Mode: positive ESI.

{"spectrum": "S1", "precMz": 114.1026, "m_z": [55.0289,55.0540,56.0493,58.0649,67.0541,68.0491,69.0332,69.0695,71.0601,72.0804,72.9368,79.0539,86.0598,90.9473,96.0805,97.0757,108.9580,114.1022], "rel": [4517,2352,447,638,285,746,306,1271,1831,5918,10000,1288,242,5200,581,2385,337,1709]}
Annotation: Ion formula probably C5H12N3+. May be an in-source fragment. Elutes at 44 s.

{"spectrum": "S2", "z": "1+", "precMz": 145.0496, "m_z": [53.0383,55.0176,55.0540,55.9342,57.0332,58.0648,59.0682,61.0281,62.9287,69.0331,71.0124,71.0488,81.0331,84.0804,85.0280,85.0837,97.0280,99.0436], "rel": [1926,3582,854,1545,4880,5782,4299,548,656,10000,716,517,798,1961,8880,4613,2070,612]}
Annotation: Losses from the precursor: C2H4O2 to 85.0280. Small ions: 99.0436 C5H7O2+, 97.0280 C5H5O2+, 85.0280 C4H5O2+, 81.0331 C5H5O+, 71.0488 C4H7O+, 71.0124 C3H3O2+, 69.0331 C4H5O+, 61.0281 C2H5O2+, 57.0332 C3H5O+, 55.0540 C4H7+, 55.0176 C3H3O+, 53.0383 C4H5+. No confident formula. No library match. Elutes at 50 s.

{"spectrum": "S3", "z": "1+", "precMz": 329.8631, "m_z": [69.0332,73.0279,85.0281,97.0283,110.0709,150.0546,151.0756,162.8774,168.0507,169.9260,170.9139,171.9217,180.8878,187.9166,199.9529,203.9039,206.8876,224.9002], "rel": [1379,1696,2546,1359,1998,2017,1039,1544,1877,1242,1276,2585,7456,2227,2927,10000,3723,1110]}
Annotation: Likely inorganic or metal-containing ion. Elutes at 52 s.

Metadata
Organism or sample type: Piper fimbriulatum
Run details: method: Orbitrap ID-X, LC-MS/MS
Data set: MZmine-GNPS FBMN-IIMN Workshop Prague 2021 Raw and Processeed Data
